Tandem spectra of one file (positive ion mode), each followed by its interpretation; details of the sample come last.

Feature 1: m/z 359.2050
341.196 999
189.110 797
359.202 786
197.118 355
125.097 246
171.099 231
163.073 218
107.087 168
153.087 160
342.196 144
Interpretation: Losses from the precursor: H2O to 341.196. Small ions: 107.087 C8H11+. No confident formula. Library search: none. tR 5.0 min.

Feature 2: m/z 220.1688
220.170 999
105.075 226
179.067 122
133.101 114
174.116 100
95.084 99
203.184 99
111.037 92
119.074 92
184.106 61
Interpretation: The ion is C14H22NO+. A better scan would help confirm this. tR 4.8 min.

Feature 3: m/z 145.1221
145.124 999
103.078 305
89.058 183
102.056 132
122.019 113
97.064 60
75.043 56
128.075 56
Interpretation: C8H17O2+; most likely C8H16O2 as [M+H]+. No structure assigned. tR 4.6 min.

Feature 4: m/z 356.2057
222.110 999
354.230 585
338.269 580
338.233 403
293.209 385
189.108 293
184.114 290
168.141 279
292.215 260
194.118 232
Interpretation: Best ion formula, uncertain: C18H30NO6+. tR 4.8 min.

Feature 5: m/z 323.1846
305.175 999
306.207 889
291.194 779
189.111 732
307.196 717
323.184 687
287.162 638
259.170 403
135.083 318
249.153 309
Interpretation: Best ion formula, uncertain: C18H27O5+. tR 4.8 min.

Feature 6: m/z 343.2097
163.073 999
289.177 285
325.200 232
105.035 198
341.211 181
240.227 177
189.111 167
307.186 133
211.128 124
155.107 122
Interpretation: Best ion formula, uncertain: C18H31O6+. This ion alone may not settle the call. tR 4.6 min.

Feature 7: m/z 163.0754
163.074 999 C10H11O2+ (precursor)
105.033 521 C7H5O+ (C3H6O lost)
105.069 114 C8H9+ (C2H2O2 lost)
120.070 95
95.050 82 C6H7O+ (C4H4O lost)
135.110 76
Interpretation: C10H11O2+; most likely C10H10O2 as [M+H]+. No structure assigned. (p = 0.86). tR 4.7 min.
Structure candidates for C10H10O2 [M+H]+, most likely first: 0.18 1-(7-methoxycyclohepta-1,3,4,6-tetraen-1-yl)ethanone, COC1=CC=C=CC=C1C(C)=O; 0.17 Benzoylacetone, CC(=O)CC(=O)c1ccccc1; 0.13 Allyl benzoate, C=CCOC(=O)c1ccccc1; 0.52 none of these

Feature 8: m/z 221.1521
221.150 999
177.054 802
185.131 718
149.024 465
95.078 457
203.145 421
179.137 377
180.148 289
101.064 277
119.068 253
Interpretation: Losses from the precursor: 2 H2O to 185.131. No confident formula. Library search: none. tR 4.7 min.

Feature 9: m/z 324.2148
324.215 999 C18H30NO4+ (precursor)
208.132 698 C12H18NO2+
306.209 285 C18H28NO3+ (H2O lost)
307.189 245 C18H27O4+ (NH3 lost)
305.244 219
289.182 205 C18H25O3+ (H2O + NH3 lost)
322.202 162
226.140 135
305.179 127
135.081 107 C9H11O+
Interpretation: Best ion formula, uncertain: C18H30NO4+. (p = 0.81). tR 4.7 min.

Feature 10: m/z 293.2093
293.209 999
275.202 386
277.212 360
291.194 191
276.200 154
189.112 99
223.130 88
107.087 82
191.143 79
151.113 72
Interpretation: Best ion formula, uncertain: C18H29O3+. tR 4.8 min.

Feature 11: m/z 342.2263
342.227 999 C18H32NO5+ (precursor)
163.075 763 C10H11O2+
325.199 542 C18H29O5+ (NH3 lost)
277.210 301
137.097 216 C9H13O+
105.034 182 C7H5O+
289.181 166 C18H25O3+ (2 H2O + NH3 lost)
307.186 148
295.215 135
278.217 130
Interpretation: Best ion formula, uncertain: C18H32NO5+. (p = 0.59). tR 4.6 min.

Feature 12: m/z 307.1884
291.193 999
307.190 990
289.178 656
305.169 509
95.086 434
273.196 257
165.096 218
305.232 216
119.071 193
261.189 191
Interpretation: Best ion formula, uncertain: C18H27O4+. A better scan would help confirm this. tR 4.9 min.

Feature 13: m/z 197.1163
197.115 999 C11H17O3+ (precursor)
179.107 440 C11H15O2+ (H2O lost)
133.100 72 C10H13+ (CH2O2 + H2O lost)
91.048 66
161.096 65 C11H13O+ (2 H2O lost)
151.115 61
95.056 44
135.084 44
111.085 42
181.162 42
Interpretation: C11H17O3+; most likely C11H16O3 as [M+H]+. No structure assigned. (p = 0.90). tR 4.9 min.
Structure candidates for C11H16O3 [M+H]+, most likely first: 0.32 Loliolide, CC1(C)CC(O)CC2(C)OC(=O)C=C12; 0.07 4,7-dihydroxy-9,9-dimethylbicyclo[3.3.1]non-3-en-2-one, CC1(C)C2CC(O)CC1C(O)=CC2=O; 0.07 CC1(C)CC(O)CC2(C)OC1=CC2=O; 0.54 none of these

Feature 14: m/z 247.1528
89.025 999 C3H5O3+
173.078 578
247.155 323 C12H23O5+ (precursor)
145.087 230 C7H13O3+
135.030 144 C4H7O5+
115.114 140
117.020 140 C4H5O4+
189.121 135
207.031 112
200.094 101
Interpretation: C12H23O5+; most likely C12H22O5 as [M+H]+. No structure assigned. A better scan would help confirm this. (p = 0.93). tR 4.8 min.
Structure candidates for C12H22O5 [M+H]+, most likely first: 0.17 dibutyl (s)-malate, CCCCOC(=O)CC(O)C(=O)OCCCC; 0.05 butyl 2-(2-butoxy-2-oxoethoxy)acetate, CCCCOC(=O)COCC(=O)OCCCC; 0.78 none of these

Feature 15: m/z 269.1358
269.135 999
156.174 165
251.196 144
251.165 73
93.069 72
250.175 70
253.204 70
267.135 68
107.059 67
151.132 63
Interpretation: The ion is C12H22NaO5+. This ion alone may not settle the call. tR 4.8 min.

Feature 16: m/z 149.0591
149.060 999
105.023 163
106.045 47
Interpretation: Best ion formula, uncertain: C9H9O2+. May be an in-source fragment. tR 4.5 min.

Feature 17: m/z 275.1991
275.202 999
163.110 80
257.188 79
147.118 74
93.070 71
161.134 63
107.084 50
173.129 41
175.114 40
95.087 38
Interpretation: Best ion formula, uncertain: C18H27O2+. tR 4.9 min.

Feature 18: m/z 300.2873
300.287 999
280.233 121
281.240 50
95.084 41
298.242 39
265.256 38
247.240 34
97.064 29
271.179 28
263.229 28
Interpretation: Best ion formula, uncertain: C18H38NO2+. A better scan would help confirm this. tR 4.9 min.

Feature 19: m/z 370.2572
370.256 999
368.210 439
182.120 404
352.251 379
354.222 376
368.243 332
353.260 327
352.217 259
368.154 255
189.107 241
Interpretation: Best ion formula, uncertain: C20H36NO5+. Much of the strong signal is not assigned to this ion. tR 4.6 min.

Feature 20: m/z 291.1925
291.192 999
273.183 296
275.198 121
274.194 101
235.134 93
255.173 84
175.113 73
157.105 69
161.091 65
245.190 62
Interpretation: Losses from the precursor: H2O to 273.183, 2 H2O to 255.173, CH2O2 to 245.190. Ranked ion formulas (unconfirmed): C18H27O3+ (69% of fragment height). Assuming C18H27O3+: peaks explained: 273.183 C18H25O2+, 255.173 C18H23O+, 245.190 C17H25O+, 235.134 C14H19O3+, 175.113 C12H15O+. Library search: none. tR 4.7 min.

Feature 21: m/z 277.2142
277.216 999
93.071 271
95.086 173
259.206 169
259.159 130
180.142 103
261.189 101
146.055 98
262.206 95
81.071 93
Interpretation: Best ion formula, uncertain: C18H29O2+. tR 4.5 min.

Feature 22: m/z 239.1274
163.075 999 C10H11O2+ (C3H8O2 lost)
239.124 215
105.030 210
164.071 167
117.091 103 C6H13O2+
223.130 54
177.163 53
221.076 48
197.198 41
Interpretation: C13H19O4+; most likely C13H18O4 as [M+H]+. No structure assigned. Likely class: Benzene and substituted derivatives. A better scan would help confirm this. (p = 0.89). tR 4.6 min.

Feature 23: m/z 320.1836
302.173 999 C18H24NO3+ (H2O lost)
105.068 374
189.113 362 C9H17O4+
303.176 126
274.171 103
171.096 100
125.094 91
122.087 89
301.216 85
256.167 78
Interpretation: C18H26NO4+; most likely C18H25NO4 as [M+H]+. No structure assigned. A better scan would help confirm this. (p = 0.72). tR 4.8 min.

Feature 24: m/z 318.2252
318.224 999
118.049 718 C4H8NO3+
100.038 215 C4H6NO2+
130.050 205 C5H8NO3+
280.235 106
189.111 85 C9H17O4+
150.065 84
102.054 83 C4H8NO2+
149.049 83
316.208 78
Interpretation: Best ion formula, uncertain: C16H32NO5+. A better scan would help confirm this. (p = 0.76). tR 4.9 min.

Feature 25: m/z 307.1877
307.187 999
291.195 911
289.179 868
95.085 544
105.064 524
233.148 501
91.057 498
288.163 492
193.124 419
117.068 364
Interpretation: Losses from the precursor: H2O to 289.179. No confident formula. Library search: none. tR 4.5 min.

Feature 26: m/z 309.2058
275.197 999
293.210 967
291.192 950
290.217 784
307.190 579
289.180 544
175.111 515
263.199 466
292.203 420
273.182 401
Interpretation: No confident formula. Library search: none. tR 4.6 min.

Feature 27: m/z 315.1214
149.060 999 C9H9O2+
150.060 169
105.033 110 C7H5O+
215.128 82
299.200 50
197.115 47
113.102 43
133.097 43
199.112 40 C14H15O+
296.197 40
Interpretation: Best ion formula, uncertain: C18H19O5+. (p = 0.57). tR 4.7 min.
Structure candidates for C18H18O5 [M+H]+, most likely first: 0.21 Diethylene glycol dibenzoate, O=C(OCCOCCOC(=O)c1ccccc1)c1ccccc1; 0.79 none of these

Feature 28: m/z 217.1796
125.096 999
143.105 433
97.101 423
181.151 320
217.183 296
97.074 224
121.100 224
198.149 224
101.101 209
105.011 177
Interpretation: The ion is C12H25O3+. A better scan would help confirm this. Much of the strong signal is not assigned to this ion. tR 4.9 min.

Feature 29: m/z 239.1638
221.153 999 C14H21O2+ (H2O lost)
163.074 586
203.144 165 C14H19O+ (2 H2O lost)
105.033 159 C7H5O+
179.146 143
222.156 131
95.049 92 C6H7O+
180.145 85
105.068 80 C8H9+
95.082 79
Interpretation: Best ion formula, uncertain: C14H23O3+. (p = 0.81). tR 4.7 min.

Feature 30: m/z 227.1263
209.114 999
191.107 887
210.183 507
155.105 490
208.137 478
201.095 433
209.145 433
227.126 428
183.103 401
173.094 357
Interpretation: Best ion formula, uncertain: C12H19O4+. tR 4.7 min.

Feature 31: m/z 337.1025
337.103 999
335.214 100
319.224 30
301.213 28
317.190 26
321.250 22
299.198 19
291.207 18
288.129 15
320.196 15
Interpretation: Best ion formula, uncertain: C18H18NaO5+. This ion alone may not settle the call. tR 4.6 min.

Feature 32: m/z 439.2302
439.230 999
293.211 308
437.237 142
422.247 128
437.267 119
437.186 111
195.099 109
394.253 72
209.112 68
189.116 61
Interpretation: Best ion formula, uncertain: C21H36NaO8+. This ion alone may not settle the call. tR 5.0 min.

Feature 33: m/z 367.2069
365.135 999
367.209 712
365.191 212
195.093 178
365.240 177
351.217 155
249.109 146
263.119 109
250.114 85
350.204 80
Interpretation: Best ion formula, uncertain: C18H32NaO6+. This spectrum alone may not be enough to confirm it. tR 4.7 min.

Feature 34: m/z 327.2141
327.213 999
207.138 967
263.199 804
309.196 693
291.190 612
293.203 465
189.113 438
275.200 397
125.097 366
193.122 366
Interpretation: Losses from the precursor: CH2O2 + H2O to 263.199. No confident formula. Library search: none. tR 4.9 min.

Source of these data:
Organism: Homo sapiens
MS platform: maXis
Material: skin swab
Clinical group: deceased
Extract: 80% methanol
Method: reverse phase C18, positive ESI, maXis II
Treatment: decomposition of donor body outdoors
Dataset: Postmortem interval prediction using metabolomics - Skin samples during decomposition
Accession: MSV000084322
